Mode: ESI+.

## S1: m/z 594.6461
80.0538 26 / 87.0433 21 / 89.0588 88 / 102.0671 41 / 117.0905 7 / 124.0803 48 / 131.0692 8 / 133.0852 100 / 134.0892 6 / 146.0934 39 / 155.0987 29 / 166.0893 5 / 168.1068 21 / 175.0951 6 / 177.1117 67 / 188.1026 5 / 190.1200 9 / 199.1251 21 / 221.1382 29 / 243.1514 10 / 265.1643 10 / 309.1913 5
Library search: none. No formula scored well. Small ions: 89.0588 C4H9O2+, 87.0433 C4H7O2+. Elutes at 275 s.

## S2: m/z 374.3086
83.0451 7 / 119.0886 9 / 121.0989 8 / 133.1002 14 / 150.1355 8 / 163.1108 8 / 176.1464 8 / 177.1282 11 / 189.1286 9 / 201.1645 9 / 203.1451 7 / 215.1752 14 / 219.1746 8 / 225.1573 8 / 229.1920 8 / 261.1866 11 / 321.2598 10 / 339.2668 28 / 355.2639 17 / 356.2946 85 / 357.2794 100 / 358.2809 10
Tentative composition C21H44NO2S+. Elutes at 295 s.
Peak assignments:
357.2794: C21H41O2S+ (NH3 lost)
356.2946: C21H42NOS+ (H2O lost)
321.2598: C21H37S+ (2 H2O + NH3 lost)
261.1866: C14H29O2S+ (C7H15N lost)
203.1451: C11H23OS+ (C10H21NO lost)
189.1286: C10H21OS+ (C11H23NO lost)
176.1464: C9H22NS+ (C12H22O2 lost)
163.1108: C11H15O+
133.1002: C10H13+
119.0886: C6H15S+

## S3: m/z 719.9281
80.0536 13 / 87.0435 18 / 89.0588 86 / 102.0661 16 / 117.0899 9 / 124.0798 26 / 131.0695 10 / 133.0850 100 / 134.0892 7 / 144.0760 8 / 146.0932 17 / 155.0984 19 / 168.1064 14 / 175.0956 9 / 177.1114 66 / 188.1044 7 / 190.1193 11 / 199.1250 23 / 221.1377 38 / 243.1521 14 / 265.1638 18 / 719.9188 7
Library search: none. No formula scored well. Small ions: 89.0588 C4H9O2+, 87.0435 C4H7O2+. Elutes at 262 s.

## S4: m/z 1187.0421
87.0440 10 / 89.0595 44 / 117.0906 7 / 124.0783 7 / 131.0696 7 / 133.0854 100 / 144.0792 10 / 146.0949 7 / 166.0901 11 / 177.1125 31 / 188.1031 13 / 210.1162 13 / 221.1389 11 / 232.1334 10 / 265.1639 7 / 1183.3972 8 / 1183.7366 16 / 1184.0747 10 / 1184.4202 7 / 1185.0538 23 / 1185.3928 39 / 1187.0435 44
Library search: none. No formula scored well. Small ions: 146.0949 C10H12N+, 144.0792 C10H10N+, 133.0854 C6H13O3+, 117.0906 C6H13O2+, 89.0595 C4H9O2+, 87.0440 C4H7O2+. Elutes at 270 s.

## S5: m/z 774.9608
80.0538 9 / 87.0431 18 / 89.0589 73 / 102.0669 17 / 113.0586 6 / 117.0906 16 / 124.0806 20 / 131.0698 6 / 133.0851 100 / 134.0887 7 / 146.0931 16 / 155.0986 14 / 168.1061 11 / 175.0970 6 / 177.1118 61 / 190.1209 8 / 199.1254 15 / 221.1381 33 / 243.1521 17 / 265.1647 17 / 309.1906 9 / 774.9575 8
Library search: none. No formula scored well. Small ions: 131.0698 C6H11O3+, 117.0906 C6H13O2+, 89.0589 C4H9O2+, 87.0431 C4H7O2+. Elutes at 264 s.

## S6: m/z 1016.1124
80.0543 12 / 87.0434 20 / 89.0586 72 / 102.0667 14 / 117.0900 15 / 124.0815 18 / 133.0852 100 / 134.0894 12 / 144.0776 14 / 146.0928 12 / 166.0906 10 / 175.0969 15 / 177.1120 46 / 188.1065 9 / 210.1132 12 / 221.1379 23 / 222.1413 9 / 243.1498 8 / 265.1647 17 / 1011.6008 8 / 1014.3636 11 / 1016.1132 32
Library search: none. No formula scored well. Small ions: 89.0586 C4H9O2+, 87.0434 C4H7O2+. Elutes at 274 s.

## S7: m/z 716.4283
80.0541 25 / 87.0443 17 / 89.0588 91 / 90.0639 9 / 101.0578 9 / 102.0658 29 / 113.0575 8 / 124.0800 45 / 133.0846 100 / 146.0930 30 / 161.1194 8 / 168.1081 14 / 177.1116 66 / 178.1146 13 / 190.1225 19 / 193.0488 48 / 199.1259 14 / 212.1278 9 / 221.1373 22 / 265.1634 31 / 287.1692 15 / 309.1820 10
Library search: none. No formula scored well. Small ions: 89.0588 C4H9O2+, 87.0443 C4H7O2+. Elutes at 284 s.

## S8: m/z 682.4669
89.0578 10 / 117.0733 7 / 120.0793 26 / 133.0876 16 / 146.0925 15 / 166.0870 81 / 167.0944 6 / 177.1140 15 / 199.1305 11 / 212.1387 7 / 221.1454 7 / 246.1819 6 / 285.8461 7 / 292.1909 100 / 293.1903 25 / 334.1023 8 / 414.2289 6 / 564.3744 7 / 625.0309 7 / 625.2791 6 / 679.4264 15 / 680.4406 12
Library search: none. No formula scored well. Small ions: 120.0793 C8H10N+. Elutes at 309 s.

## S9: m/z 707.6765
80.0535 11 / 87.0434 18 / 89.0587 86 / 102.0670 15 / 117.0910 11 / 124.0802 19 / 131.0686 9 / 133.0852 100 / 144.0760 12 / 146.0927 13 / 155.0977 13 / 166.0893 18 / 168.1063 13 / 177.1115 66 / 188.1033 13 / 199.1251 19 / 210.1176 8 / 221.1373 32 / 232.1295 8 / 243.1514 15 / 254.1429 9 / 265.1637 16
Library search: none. No formula scored well. Small ions: 117.0910 C6H13O2+, 89.0587 C4H9O2+, 87.0434 C4H7O2+. Elutes at 261 s.

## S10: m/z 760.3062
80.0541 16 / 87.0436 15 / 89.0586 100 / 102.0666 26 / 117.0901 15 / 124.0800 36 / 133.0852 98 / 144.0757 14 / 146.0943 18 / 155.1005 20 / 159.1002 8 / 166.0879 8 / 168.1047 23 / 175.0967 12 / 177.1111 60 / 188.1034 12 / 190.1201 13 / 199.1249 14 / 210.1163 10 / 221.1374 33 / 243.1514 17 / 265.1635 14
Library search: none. No formula scored well. Small ions: 144.0757 C5H10N3O2+, 89.0586 C4H9O2+, 87.0436 C4H7O2+. Elutes at 278 s.

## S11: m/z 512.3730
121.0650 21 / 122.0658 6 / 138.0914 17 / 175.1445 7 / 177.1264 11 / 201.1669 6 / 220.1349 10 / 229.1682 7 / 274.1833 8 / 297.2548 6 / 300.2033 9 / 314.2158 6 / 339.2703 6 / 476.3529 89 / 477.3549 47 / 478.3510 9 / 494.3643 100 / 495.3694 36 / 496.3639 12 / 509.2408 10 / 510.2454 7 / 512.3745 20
Tentative composition C32H50NO4+. Elutes at 326 s.

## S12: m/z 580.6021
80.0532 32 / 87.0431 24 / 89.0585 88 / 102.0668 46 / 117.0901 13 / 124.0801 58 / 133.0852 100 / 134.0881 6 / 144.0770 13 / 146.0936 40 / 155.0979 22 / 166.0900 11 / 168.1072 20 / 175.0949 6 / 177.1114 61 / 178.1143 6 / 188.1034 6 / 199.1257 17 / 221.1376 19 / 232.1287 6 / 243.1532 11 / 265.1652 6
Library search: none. No formula scored well. Small ions: 89.0585 C4H9O2+, 87.0431 C4H7O2+. Elutes at 279 s.

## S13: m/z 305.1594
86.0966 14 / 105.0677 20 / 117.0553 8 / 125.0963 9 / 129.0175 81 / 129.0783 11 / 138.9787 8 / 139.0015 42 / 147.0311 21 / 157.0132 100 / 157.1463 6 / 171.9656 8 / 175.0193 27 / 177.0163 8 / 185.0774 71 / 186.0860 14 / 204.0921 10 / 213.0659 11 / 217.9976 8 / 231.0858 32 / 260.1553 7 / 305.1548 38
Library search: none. No formula scored well. Small ions: 125.0963 C8H13O+, 86.0966 C5H12N+. Elutes at 281 s.

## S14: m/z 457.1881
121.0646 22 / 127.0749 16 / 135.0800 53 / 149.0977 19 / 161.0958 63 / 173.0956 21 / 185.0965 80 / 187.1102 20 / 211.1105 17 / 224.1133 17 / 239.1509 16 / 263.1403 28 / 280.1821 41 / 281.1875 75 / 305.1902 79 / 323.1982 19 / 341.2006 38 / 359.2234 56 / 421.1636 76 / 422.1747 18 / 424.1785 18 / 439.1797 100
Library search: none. No formula scored well. Precursor loses 2 H2O to 421.1636. Small ions: 135.0800 C9H11O+, 127.0749 C7H11O2+, 121.0646 C8H9O+. Elutes at 217 s.

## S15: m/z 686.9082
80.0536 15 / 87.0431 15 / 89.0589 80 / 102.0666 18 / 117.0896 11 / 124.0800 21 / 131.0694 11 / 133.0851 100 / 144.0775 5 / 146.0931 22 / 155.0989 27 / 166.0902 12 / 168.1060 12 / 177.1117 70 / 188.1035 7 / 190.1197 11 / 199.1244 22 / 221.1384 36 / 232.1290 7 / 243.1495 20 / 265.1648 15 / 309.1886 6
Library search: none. No formula scored well. Small ions: 89.0589 C4H9O2+, 87.0431 C4H7O2+. Elutes at 260 s.

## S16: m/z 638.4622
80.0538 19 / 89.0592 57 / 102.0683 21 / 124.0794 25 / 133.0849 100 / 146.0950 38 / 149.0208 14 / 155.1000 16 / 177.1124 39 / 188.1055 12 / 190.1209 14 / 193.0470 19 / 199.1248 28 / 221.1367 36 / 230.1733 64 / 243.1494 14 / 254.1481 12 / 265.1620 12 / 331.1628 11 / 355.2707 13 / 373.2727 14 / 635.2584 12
Tentative composition C36H64NO8+. Elutes at 289 s.
Peak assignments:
373.2727: C24H37O3+
331.1628: C15H25NO7+•
265.1620: C12H25O6+
230.1733: C12H24NO3+
190.1209: C12H16NO+
188.1055: C12H14NO+

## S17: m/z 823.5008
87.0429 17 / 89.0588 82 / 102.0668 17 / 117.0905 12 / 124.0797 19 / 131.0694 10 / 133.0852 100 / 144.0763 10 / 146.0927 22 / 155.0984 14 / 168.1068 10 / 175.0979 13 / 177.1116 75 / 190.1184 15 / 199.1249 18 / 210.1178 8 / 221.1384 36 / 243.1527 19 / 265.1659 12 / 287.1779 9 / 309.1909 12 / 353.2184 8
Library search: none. No formula scored well. Small ions: 89.0588 C4H9O2+, 87.0429 C4H7O2+. Elutes at 276 s.

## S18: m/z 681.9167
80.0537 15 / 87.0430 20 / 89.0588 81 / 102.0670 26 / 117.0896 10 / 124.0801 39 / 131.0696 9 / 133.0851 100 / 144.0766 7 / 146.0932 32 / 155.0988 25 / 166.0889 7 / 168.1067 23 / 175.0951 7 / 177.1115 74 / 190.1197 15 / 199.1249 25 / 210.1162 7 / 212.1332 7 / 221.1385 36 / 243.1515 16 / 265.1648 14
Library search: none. No formula scored well. Small ions: 89.0588 C4H9O2+, 87.0430 C4H7O2+. Elutes at 275 s.

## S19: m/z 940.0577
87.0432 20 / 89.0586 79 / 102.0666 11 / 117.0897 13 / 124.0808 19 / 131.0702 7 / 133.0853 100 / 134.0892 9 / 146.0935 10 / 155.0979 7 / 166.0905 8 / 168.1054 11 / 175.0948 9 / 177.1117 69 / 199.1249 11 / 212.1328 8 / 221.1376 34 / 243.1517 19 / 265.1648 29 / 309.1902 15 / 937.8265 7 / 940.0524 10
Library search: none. No formula scored well. Small ions: 131.0702 C6H11O3+, 89.0586 C4H9O2+, 87.0432 C4H7O2+. Elutes at 272 s.

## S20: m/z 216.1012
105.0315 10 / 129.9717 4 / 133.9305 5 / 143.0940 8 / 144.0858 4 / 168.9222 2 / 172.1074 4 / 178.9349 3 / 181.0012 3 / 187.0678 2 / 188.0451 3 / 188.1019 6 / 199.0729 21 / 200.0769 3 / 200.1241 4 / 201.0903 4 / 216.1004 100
Tentative composition C13H14NO2+. The call may need more than this one scan. Elutes at 202 s.

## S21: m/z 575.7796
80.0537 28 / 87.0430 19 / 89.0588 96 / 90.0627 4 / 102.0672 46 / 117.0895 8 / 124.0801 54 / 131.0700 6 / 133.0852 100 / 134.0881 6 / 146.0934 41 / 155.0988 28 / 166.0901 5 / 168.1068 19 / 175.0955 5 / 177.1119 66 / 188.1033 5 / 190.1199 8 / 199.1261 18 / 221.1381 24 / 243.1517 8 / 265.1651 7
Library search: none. No formula scored well. Small ions: 131.0700 C6H11O3+, 89.0588 C4H9O2+, 87.0430 C4H7O2+. Elutes at 274 s.

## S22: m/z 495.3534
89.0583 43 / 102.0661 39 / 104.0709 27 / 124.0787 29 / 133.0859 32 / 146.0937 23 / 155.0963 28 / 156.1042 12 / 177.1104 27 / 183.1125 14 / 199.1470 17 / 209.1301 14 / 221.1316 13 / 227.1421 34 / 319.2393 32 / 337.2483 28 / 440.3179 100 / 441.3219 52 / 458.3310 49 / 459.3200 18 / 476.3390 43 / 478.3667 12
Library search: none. No formula scored well. Precursor loses 3 H2O to 441.3219. Small ions: 133.0859 C6H13O3+, 104.0709 C4H10NO2+, 89.0583 C4H9O2+. Elutes at 279 s.

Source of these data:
Species: Homo sapiens
MS platform: maXis impact HD
Preparation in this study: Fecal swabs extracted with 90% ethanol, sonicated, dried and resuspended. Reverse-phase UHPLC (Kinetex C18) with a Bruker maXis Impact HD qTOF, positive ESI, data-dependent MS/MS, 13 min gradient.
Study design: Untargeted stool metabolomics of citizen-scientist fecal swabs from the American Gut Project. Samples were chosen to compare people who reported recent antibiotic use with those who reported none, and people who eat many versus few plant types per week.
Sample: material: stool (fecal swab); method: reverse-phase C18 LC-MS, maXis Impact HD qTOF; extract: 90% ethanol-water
Study: American Gut Phase 1 - Metabolomics
Tags: human, stool, fecal, metabolome
